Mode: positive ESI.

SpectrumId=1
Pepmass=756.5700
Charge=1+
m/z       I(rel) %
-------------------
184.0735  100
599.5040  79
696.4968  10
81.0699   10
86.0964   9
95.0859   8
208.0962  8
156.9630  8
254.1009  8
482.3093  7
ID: By mass alone: 95.0859 C7H11+, 86.0964 C5H12N+, 81.0699 C6H9+. It comes off at 6.0 min.

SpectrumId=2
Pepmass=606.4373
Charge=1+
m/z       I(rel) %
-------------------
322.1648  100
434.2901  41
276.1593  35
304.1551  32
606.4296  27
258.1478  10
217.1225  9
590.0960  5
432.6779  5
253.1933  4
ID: Formula candidates: C35H60NO7+ (82% of fragment height). If C35H60NO7+: fragments: 434.2901 C25H40NO5+, 322.1648 C17H24NO5+, 304.1551 C17H22NO4+, 276.1593 C16H22NO3+, 258.1478 C16H20NO2+, 217.1225 C14H17O2+. It comes off at 6.1 min.

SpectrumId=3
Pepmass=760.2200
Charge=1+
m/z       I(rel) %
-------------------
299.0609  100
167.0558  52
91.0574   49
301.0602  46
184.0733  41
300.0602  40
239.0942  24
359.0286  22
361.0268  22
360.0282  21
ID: Likely siloxane background ion. It comes off at 6.5 min.

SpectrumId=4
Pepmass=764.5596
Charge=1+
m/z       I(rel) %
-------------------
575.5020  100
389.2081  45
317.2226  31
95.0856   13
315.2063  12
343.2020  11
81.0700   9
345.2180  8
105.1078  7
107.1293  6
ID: By mass alone: 95.0856 C7H11+, 81.0700 C6H9+. It comes off at 6.1 min.

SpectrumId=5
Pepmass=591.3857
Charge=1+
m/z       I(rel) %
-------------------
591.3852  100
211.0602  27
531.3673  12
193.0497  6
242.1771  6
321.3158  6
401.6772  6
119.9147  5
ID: Likely formula C32H56O8 ([M+Na]+, ion C32H56NaO8+). This scan alone may not settle the call. It comes off at 6.1 min.

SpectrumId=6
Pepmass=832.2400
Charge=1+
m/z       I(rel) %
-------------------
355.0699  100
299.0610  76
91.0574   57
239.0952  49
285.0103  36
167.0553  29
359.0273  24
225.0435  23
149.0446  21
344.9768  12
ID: Likely siloxane background ion. It comes off at 6.2 min.

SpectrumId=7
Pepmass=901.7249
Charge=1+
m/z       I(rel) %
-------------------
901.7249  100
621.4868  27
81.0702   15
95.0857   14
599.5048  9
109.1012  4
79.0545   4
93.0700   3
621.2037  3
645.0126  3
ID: Main product ions: 599.5048 C39H67O4+, 109.1012 C8H13+, 95.0857 C7H11+, 93.0700 C7H9+, 81.0702 C6H9+, 79.0545 C6H7+. Ion formula probably C57H98NaO6+. It comes off at 6.4 min.

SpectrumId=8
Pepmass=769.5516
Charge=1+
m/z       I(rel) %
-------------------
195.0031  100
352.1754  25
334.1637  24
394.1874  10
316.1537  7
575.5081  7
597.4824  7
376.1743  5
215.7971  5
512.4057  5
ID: Ion formula probably C42H78N2O8P+. Another ion of the same compound would help confirm this. It comes off at 6.1 min.

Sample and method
Sample origin: Zea mays
Mass spectrometer: Q-Exactive
Preparation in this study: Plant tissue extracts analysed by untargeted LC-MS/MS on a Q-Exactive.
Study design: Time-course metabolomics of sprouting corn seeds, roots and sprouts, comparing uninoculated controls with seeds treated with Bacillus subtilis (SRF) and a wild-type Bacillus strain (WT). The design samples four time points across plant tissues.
Sample: time: time point T4; treatment: uninoculated control; material: root
Project: Corn Time Laps II
